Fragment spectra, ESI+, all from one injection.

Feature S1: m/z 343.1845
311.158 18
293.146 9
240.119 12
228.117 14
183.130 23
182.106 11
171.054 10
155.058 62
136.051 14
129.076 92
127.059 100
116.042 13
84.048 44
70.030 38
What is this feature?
Mass differences fit CH4O to 311.158. Observed at 1.0 min.

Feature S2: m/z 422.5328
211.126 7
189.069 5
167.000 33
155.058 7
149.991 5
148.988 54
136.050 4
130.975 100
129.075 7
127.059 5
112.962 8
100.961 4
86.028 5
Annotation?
Reads as inorganic or metal-containing ion. Observed at 1.1 min.

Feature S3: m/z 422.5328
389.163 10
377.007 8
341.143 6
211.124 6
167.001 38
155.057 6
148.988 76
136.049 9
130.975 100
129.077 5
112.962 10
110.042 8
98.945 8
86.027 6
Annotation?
Reads as inorganic or metal-containing ion. Observed at 1.2 min.

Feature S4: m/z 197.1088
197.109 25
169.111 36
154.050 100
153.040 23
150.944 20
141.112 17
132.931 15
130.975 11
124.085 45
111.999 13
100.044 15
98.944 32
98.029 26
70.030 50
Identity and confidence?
No confident match or formula. Observed at 1.1 min.

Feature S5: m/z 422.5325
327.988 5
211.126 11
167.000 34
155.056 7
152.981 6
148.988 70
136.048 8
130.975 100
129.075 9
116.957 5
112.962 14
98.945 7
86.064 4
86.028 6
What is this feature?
Reads as inorganic or metal-containing ion. Observed at 1.1 min.

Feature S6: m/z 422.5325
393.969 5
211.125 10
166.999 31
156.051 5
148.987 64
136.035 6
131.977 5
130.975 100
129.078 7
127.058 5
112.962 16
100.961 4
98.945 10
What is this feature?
Reads as inorganic or metal-containing ion. Observed at 1.1 min.

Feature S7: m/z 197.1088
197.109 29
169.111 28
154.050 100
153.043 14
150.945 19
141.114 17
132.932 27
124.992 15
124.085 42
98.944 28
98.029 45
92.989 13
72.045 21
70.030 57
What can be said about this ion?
Unknown. Observed at 1.1 min.

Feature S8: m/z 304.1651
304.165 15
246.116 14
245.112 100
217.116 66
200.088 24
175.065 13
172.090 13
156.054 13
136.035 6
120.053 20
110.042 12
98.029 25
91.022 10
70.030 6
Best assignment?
Reads as magnesium adduct ion (MgC14H29O3Cl+). Observed at 1.0 min.

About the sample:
Source: Micrococcus sp.
Acquired on: impact HD
Sample metadata: extract: SPE HLB, 100% MeOH elution; material: culture extract of skin isolate; medium: TSB; setting: human skin isolate
Title: Human Skin Microbiome Isolates
Tags: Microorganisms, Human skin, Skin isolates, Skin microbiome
